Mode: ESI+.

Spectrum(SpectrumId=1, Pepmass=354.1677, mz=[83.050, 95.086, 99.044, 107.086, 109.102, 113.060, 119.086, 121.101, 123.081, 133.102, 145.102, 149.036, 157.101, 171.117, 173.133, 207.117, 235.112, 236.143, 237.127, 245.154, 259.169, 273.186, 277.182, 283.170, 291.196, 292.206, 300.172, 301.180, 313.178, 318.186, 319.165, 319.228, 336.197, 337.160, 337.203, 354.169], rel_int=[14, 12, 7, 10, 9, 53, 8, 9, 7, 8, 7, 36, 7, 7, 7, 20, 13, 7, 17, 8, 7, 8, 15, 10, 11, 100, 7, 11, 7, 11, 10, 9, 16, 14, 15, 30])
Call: Fragments with one fitting formula: 173.133 C13H17+, 171.117 C13H15+, 157.101 C12H13+, 133.102 C10H13+, 123.081 C8H11O+, 121.101 C9H13+, 119.086 C9H11+, 113.060 C6H9O2+, 109.102 C8H13+, 107.086 C8H11+, 99.044 C5H7O2+, 95.086 C7H11+, 83.050 C5H7O+. No formula scored well. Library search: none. RT 9.7 min.

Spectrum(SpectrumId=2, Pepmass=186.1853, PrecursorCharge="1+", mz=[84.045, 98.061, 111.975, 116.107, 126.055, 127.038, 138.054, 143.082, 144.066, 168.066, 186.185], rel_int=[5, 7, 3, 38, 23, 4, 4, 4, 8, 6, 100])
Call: Likely formula C11H23NO ([M+H]+, ion C11H24NO+). RT 9.8 min.

Spectrum(SpectrumId=3, Pepmass=317.2111, PrecursorCharge="1+", mz=[93.070, 95.086, 107.086, 109.102, 119.086, 121.102, 123.081, 133.101, 135.081, 145.101, 147.117, 157.102, 159.117, 169.101, 171.116, 173.133, 183.117, 185.133, 189.128, 197.132, 201.128, 211.112, 211.148, 215.107, 229.123, 229.159, 239.144, 243.137, 253.160, 257.154, 271.170, 271.205, 285.150, 299.164, 299.201, 317.211], rel_int=[26, 30, 32, 24, 39, 29, 22, 36, 20, 28, 23, 24, 31, 24, 29, 25, 25, 24, 20, 32, 20, 24, 23, 22, 22, 21, 25, 26, 23, 37, 59, 22, 22, 71, 61, 100], assignment=["C7H9+", "C7H11+", "C8H11+", "C8H13+", "C9H11+ (C11H18O3 lost)", "C9H13+ (C11H16O3 lost)", "C8H11O+ (C12H18O2 lost)", "C10H13+ (C10H16O3 lost)", "C9H11O+ (C11H18O2 lost)", "C11H13+ (C9H16O3 lost)", "C11H15+ (C9H14O3 lost)", "C12H13+ (C8H16O3 lost)", "C12H15+ (C8H14O3 lost)", "C13H13+ (C7H16O3 lost)", "C13H15+ (C7H14O3 lost)", "C13H17+ (C7H12O3 lost)", "C14H15+ (C6H14O3 lost)", "C14H17+ (C6H12O3 lost)", "C13H17O+ (C7H12O2 lost)", "C15H17+ (C5H12O3 lost)", "C14H17O+ (C6H12O2 lost)", "", "C16H19+ (C4H10O3 lost)", "C14H15O2+ (C6H14O lost)", "C15H17O2+ (C5H12O lost)", "C16H21O+ (C4H8O2 lost)", "C17H19O+ (C3H10O2 lost)", "", "C18H21O+ (C2H8O2 lost)", "C17H21O2+ (C3H8O lost)", "C18H23O2+ (C2H6O lost)", "C19H27O+ (CH2O2 lost)", "", "", "C20H27O2+ (H2O lost)", "C20H29O3+ (precursor)"])
Call: The ion is C20H29O3+. Estimated probability 0.99. RT 9.8 min.

Spectrum(SpectrumId=4, Pepmass=366.2274, PrecursorCharge="1+", mz=[81.070, 83.086, 89.060, 95.086, 100.022, 105.070, 107.086, 109.065, 109.102, 118.032, 119.086, 123.081, 137.096, 147.117, 157.065, 158.073, 159.117, 171.117, 187.112, 233.117, 237.076, 238.989, 267.174, 271.169, 285.186, 289.180, 293.139, 303.195, 313.179, 317.175, 331.152, 331.191, 331.227, 349.062, 349.161, 349.201], rel_int=[12, 19, 11, 11, 11, 11, 14, 11, 15, 13, 15, 11, 19, 11, 12, 51, 13, 13, 11, 16, 13, 84, 11, 18, 17, 17, 12, 22, 15, 14, 13, 36, 19, 100, 12, 49], assignment=["C6H9+", "C6H11+", "", "C7H11+", "", "C8H9+", "C8H11+", "C7H9O+", "C8H13+", "", "C9H11+", "C8H11O+", "C9H13O+", "C11H15+", "C11H9O+", "C11H10O+•", "C12H15+", "C13H15+ (C7H17NO5 lost)", "C13H15O+ (C7H17NO4 lost)", "C14H17O3+ (C6H15NO2 lost)", "C12H13O5+ (C8H19N lost)", "", "C19H23O+ (CH9NO4 lost)", "C18H23O2+ (C2H9NO3 lost)", "C19H25O2+ (CH7NO3 lost)", "C18H25O3+ (C2H7NO2 lost)", "C16H21O5+ (C4H11N lost)", "", "", "C19H25O4+ (CH7NO lost)", "", "C20H27O4+ (H2O + NH3 lost)", "", "", "", "C20H29O5+ (NH3 lost)"])
Call: Likely formula C20H28O5 ([M+NH4]+, ion C20H32NO5+). Estimated probability 0.82. RT 9.9 min.

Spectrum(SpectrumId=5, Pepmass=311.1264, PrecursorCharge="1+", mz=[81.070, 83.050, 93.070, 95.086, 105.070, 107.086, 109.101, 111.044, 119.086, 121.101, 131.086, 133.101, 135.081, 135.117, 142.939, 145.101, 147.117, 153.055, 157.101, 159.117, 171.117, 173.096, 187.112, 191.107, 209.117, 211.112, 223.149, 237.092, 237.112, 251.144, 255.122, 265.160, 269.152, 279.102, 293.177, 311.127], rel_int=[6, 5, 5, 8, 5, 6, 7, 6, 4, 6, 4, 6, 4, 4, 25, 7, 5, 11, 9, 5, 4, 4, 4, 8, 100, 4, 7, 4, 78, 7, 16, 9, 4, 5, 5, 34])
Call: Fragments with one fitting formula: 159.117 C12H15+, 157.101 C12H13+, 153.055 C8H9O3+, 133.101 C10H13+, 121.101 C9H13+, 111.044 C6H7O2+, 109.101 C8H13+, 107.086 C8H11+, 95.086 C7H11+, 93.070 C7H9+, 81.070 C6H9+. No formula scored well. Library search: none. RT 9.9 min.

Spectrum(SpectrumId=6, Pepmass=426.3420, PrecursorCharge="1+", mz=[81.070, 85.102, 89.060, 93.070, 95.050, 95.086, 98.985, 105.070, 107.086, 109.101, 117.091, 119.086, 121.101, 123.081, 123.117, 125.060, 133.086, 133.101, 135.117, 137.096, 145.101, 147.117, 159.081, 159.117, 173.096, 173.132, 177.113, 177.127, 187.149, 197.133, 205.159, 211.147, 223.148, 283.177, 409.195, 409.316], rel_int=[12, 18, 100, 9, 9, 14, 8, 8, 13, 14, 8, 17, 14, 15, 8, 8, 41, 11, 9, 7, 10, 10, 9, 7, 8, 9, 9, 15, 8, 10, 12, 8, 8, 12, 12, 15], assignment=["C6H9+", "C6H13+", "C4H9O2+", "C7H9+", "C6H7O+", "C7H11+", "", "C8H9+", "C8H11+", "C8H13+", "C6H13O2+", "C9H11+", "C9H13+", "C8H11O+", "C9H15+", "C7H9O2+", "C6H13O3+", "C10H13+", "C10H15+", "C9H13O+", "C11H13+", "C11H15+", "C11H11O+", "C12H15+", "C12H13O+", "C13H17+", "C8H17O4+", "C12H17O+", "C14H19+", "C15H17+", "C14H21O+", "", "", "", "", ""])
Call: Likely formula C21H44O7 ([M+NH4]+, ion C21H48NO7+). Class: Organooxygen compounds. A better scan would help confirm this. Estimated probability 0.87. RT 10.0 min.
Structure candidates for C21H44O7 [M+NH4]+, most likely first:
  CCCCCCCCCOCCOCCOCCOCCOCCOCCO, p=18%
  not listed, p=82%

Spectrum(SpectrumId=7, Pepmass=338.2321, PrecursorCharge="1+", mz=[81.071, 85.102, 89.060, 91.055, 95.086, 105.070, 107.071, 107.086, 109.101, 121.101, 133.086, 133.101, 147.117, 151.097, 153.091, 154.087, 159.117, 175.112, 177.112, 181.050, 185.133, 195.123, 209.117, 219.140, 237.112, 243.173, 275.200, 285.184, 293.174, 303.160, 303.195, 303.229, 321.132, 321.173, 321.206, 321.264], rel_int=[5, 20, 100, 10, 6, 6, 6, 5, 7, 10, 42, 8, 8, 7, 6, 9, 6, 5, 11, 7, 6, 37, 14, 6, 75, 5, 9, 5, 22, 6, 11, 8, 5, 6, 12, 40], assignment=["C6H9+", "C6H13+", "", "C7H7+", "C7H11+", "C8H9+", "C4H11O3+", "C8H11+", "C8H13+", "C9H13+", "", "C10H13+", "C11H15+ (C8H17NO4 lost)", "C6H15O4+ (C13H17N lost)", "C9H13O2+ (C10H19NO2 lost)", "C8H12NO2+ (C11H20O2 lost)", "C12H15+ (C7H17NO4 lost)", "C12H15O+ (C7H17NO3 lost)", "", "C9H9O4+ (C10H23N lost)", "C14H17+ (C5H15NO4 lost)", "", "C12H17O3+ (C7H15NO lost)", "", "C13H17O4+ (C6H15N lost)", "", "", "", "C17H25O4+ (C2H7N lost)", "", "", "", "", "", "C19H29O4+ (NH3 lost)", ""])
Call: Likely formula C19H28O4 ([M+NH4]+, ion C19H32NO4+). Estimated probability 0.87. RT 10.1 min.

Spectrum(SpectrumId=8, Pepmass=342.2274, PrecursorCharge="1+", mz=[81.070, 95.086, 107.086, 111.045, 115.039, 121.101, 149.096, 153.055, 181.050, 191.107, 209.117, 237.112, 251.129, 269.138, 293.175, 325.203], rel_int=[3, 3, 2, 3, 3, 2, 2, 5, 5, 4, 74, 100, 3, 29, 20, 22], assignment=["", "", "", "", "", "", "", "C8H9O3+ (C10H23NO2 lost)", "C9H9O4+ (C9H23NO lost)", "", "C12H17O3+ (C6H15NO2 lost)", "", "", "C14H21O5+ (C4H11N lost)", "C17H25O4+ (CH7NO lost)", "C18H29O5+ (NH3 lost)"])
Call: Likely formula C18H28O5 ([M+NH4]+, ion C18H32NO5+). Estimated probability 0.94. RT 10.1 min.

Spectrum(SpectrumId=9, Pepmass=191.1064, PrecursorCharge="1+", mz=[79.055, 81.070, 83.050, 85.065, 91.055, 93.071, 95.049, 95.086, 105.070, 107.086, 108.905, 109.065, 109.101, 117.070, 119.086, 121.065, 121.101, 123.081, 131.086, 133.101, 135.080, 135.117, 145.101, 147.117, 149.060, 149.096, 149.133, 149.931, 150.027, 158.109, 163.075, 163.112, 167.941, 173.096, 173.133, 191.106], rel_int=[8, 13, 5, 8, 22, 28, 21, 19, 47, 50, 27, 54, 13, 16, 18, 9, 33, 6, 57, 47, 57, 23, 52, 15, 7, 27, 20, 16, 7, 15, 7, 12, 7, 15, 100, 79], assignment=["C6H7+ (C6H8O2 lost)", "C6H9+ (C6H6O2 lost)", "C5H7O+ (C7H8O lost)", "C5H9O+ (C7H6O lost)", "C7H7+ (C5H8O2 lost)", "C7H9+ (C5H6O2 lost)", "C6H7O+ (C6H8O lost)", "C7H11+ (C5H4O2 lost)", "C8H9+ (C4H6O2 lost)", "C8H11+ (C4H4O2 lost)", "", "C7H9O+ (C5H6O lost)", "C8H13+ (C4H2O2 lost)", "C9H9+ (C3H6O2 lost)", "C9H11+ (C3H4O2 lost)", "C8H9O+ (C4H6O lost)", "C9H13+ (C3H2O2 lost)", "C8H11O+ (C4H4O lost)", "C10H11+ (C2H4O2 lost)", "C10H13+ (C2H2O2 lost)", "C9H11O+ (C3H4O lost)", "C10H15+ (C2O2 lost)", "C11H13+ (CH2O2 lost)", "C11H15+ (CO2 lost)", "C9H9O2+ (C3H6 lost)", "C10H13O+ (C2H2O lost)", "", "", "", "", "C10H11O2+ (C2H4 lost)", "C11H15O+ (CO lost)", "", "C12H13O+ (H2O lost)", "", "C12H15O2+ (precursor)"])
Call: Likely formula C12H14O2 ([M+H]+, ion C12H15O2+). Estimated probability 0.72. RT 10.1 min.
Structure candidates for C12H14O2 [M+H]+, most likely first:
  Ligustilide, CCCC=C1OC(=O)C2=C1CCC=C2, p=19%
  not listed, p=81%

Spectrum(SpectrumId=10, Pepmass=275.1640, mz=[81.070, 95.086, 105.070, 107.086, 109.102, 119.086, 121.101, 123.081, 133.101, 135.080, 145.101, 147.117, 157.101, 159.081, 159.117, 161.096, 161.133, 171.117, 173.097, 173.132, 175.112, 187.112, 197.132, 199.148, 201.127, 215.107, 215.143, 217.158, 219.102, 219.138, 229.123, 229.160, 243.138, 257.153, 257.190, 275.165], rel_int=[11, 15, 12, 18, 12, 25, 21, 12, 23, 12, 23, 16, 27, 19, 29, 16, 14, 21, 17, 31, 12, 14, 12, 21, 16, 18, 41, 33, 11, 14, 12, 23, 14, 26, 50, 100], assignment=["C6H9+ (C11H14O3 lost)", "C7H11+ (C10H12O3 lost)", "C8H9+ (C9H14O3 lost)", "C8H11+ (C9H12O3 lost)", "C8H13+ (C9H10O3 lost)", "C9H11+ (C8H12O3 lost)", "C9H13+ (C8H10O3 lost)", "C8H11O+ (C9H12O2 lost)", "C10H13+ (C7H10O3 lost)", "C9H11O+ (C8H12O2 lost)", "C11H13+ (C6H10O3 lost)", "C11H15+ (C6H8O3 lost)", "C12H13+ (C5H10O3 lost)", "C11H11O+ (C6H12O2 lost)", "C12H15+ (C5H8O3 lost)", "C11H13O+ (C6H10O2 lost)", "C12H17+ (C5H6O3 lost)", "C13H15+ (C4H8O3 lost)", "C12H13O+ (C5H10O2 lost)", "C13H17+ (C4H6O3 lost)", "C12H15O+ (C5H8O2 lost)", "C13H15O+ (C4H8O2 lost)", "C15H17+ (C2H6O3 lost)", "C15H19+ (C2H4O3 lost)", "C14H17O+ (C3H6O2 lost)", "C14H15O2+ (C3H8O lost)", "C15H19O+ (C2H4O2 lost)", "", "C13H15O3+ (C4H8 lost)", "C14H19O2+ (C3H4O lost)", "C15H17O2+ (C2H6O lost)", "C16H21O+ (CH2O2 lost)", "C16H19O2+ (CH4O lost)", "C17H21O2+ (H2O lost)", "", "C17H23O3+ (precursor)"])
Call: The ion is C17H23O3+. Estimated probability 0.95. RT 10.1 min.

Spectrum(SpectrumId=11, Pepmass=340.2119, PrecursorCharge="1+", mz=[81.070, 90.055, 93.070, 95.086, 97.065, 105.070, 107.086, 109.101, 111.081, 115.039, 119.086, 121.066, 121.102, 133.101, 135.117, 145.102, 147.117, 149.133, 151.112, 159.117, 163.111, 165.127, 171.116, 179.107, 207.101, 221.133, 235.096, 263.166, 267.123, 273.184, 287.236, 305.142, 305.247, 309.924, 322.151, 323.147], rel_int=[24, 14, 13, 22, 11, 12, 14, 15, 8, 11, 8, 7, 14, 16, 11, 9, 20, 11, 8, 11, 7, 14, 8, 7, 72, 8, 100, 12, 59, 9, 13, 8, 13, 7, 10, 13], assignment=["C6H9+", "C3H8NO2+", "C7H9+", "C7H11+", "C6H9O+", "C8H9+", "C8H11+", "C8H13+", "C7H11O+", "C5H7O3+", "C9H11+", "C8H9O+", "C9H13+", "C10H13+", "C10H15+", "C11H13+ (C7H17NO5 lost)", "C11H15+ (C7H15NO5 lost)", "C11H17+ (C7H13NO5 lost)", "C10H15O+ (C8H15NO4 lost)", "C12H15+ (C6H15NO5 lost)", "C11H15O+ (C7H15NO4 lost)", "C11H17O+ (C7H13NO4 lost)", "", "C11H15O2+ (C7H15NO3 lost)", "C12H15O3+ (C6H15NO2 lost)", "C17H17+ (CH13NO5 lost)", "", "C16H23O3+ (C2H7NO2 lost)", "C14H19O5+ (C4H11N lost)", "", "", "", "", "", "", ""])
Call: Best ion formula, uncertain: C18H30NO5+. A better scan would help confirm this. Estimated probability 0.70. RT 10.3 min.

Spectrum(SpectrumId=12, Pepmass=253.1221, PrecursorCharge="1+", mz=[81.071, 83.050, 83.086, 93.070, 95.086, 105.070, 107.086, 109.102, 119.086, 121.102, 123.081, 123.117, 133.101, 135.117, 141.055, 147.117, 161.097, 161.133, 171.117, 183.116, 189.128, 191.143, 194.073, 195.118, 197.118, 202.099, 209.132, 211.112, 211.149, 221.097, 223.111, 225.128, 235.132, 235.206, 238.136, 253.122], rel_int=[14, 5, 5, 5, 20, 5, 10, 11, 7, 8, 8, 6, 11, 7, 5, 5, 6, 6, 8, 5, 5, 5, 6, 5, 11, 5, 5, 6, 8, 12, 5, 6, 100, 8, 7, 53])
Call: The ion is C17H17O2+. A better scan would help confirm this. RT 10.3 min.

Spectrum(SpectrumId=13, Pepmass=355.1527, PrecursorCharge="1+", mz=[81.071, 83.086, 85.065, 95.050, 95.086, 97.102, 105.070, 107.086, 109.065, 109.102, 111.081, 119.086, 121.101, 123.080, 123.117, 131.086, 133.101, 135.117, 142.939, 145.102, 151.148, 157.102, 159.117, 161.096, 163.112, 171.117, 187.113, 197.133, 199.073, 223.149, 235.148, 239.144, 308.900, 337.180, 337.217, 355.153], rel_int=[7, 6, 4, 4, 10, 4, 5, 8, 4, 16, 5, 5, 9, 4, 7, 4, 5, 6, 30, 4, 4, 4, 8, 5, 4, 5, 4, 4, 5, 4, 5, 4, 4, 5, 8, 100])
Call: Fragments with one fitting formula: 171.117 C13H15+, 163.112 C11H15O+, 159.117 C12H15+, 157.102 C12H13+, 151.148 C11H19+, 145.102 C11H13+, 135.117 C10H15+, 133.101 C10H13+, 131.086 C10H11+, 123.117 C9H15+, 123.080 C8H11O+, 121.101 C9H13+, 119.086 C9H11+, 111.081 C7H11O+, 109.102 C8H13+, 109.065 C7H9O+, 107.086 C8H11+, 105.070 C8H9+, 97.102 C7H13+, 95.086 C7H11+, 95.050 C6H7O+, 85.065 C5H9O+, 81.071 C6H9+. No formula scored well. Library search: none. RT 10.4 min.

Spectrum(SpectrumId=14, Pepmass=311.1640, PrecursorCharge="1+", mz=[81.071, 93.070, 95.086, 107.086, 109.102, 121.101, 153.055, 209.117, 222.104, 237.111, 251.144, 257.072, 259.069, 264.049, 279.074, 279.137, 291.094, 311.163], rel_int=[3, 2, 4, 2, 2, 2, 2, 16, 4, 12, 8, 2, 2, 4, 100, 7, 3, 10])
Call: The ion is C20H23O3+. A better scan would help confirm this. RT 10.6 min.

Spectrum(SpectrumId=15, Pepmass=291.1951, PrecursorCharge="1+", mz=[85.065, 147.044, 179.070, 203.107, 235.133, 249.185, 259.169, 273.221, 291.196], rel_int=[4, 77, 49, 100, 53, 3, 45, 3, 6], assignment=["C5H9O+", "C9H7O2+ (C9H20O lost)", "C10H11O3+ (C8H16 lost)", "C13H15O2+ (C5H12O lost)", "C14H19O3+ (C4H8 lost)", "", "C17H23O2+ (CH4O lost)", "", "C18H27O3+ (precursor)"])
Call: [M+H]+ of C18H26O3; best candidate, uncertain: COC(=O)C=Cc1cc(C(C)(C)C)c(O)c(C(C)(C)C)c1. Class: Cinnamic acids and derivatives. Estimated probability 0.58. RT 10.7 min.
Structure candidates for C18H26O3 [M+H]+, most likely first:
  COC(=O)C=Cc1cc(C(C)(C)C)c(O)c(C(C)(C)C)c1, p=58%
  COC(=O)C=Cc1cc(C(C)(C)C)cc(C(C)(C)C)c1O, p=9%
  not listed, p=33%

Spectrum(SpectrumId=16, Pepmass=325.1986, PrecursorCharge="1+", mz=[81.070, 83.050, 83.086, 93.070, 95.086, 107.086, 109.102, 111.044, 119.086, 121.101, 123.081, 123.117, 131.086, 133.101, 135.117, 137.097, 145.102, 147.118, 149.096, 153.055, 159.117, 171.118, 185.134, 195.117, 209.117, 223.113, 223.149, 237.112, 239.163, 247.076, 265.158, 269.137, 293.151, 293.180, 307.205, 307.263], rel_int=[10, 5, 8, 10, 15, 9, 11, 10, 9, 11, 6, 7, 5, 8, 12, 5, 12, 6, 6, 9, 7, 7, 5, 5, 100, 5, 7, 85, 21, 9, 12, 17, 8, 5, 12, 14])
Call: The ion is C16H30NaO5+. This ion alone may not settle the call. RT 10.8 min.

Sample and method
Source given for the study: environmental samples
Instrument: Q Exactive
Preparation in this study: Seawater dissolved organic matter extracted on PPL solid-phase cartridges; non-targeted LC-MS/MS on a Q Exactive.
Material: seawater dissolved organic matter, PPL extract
Extract: PPL solid-phase extraction
Setting: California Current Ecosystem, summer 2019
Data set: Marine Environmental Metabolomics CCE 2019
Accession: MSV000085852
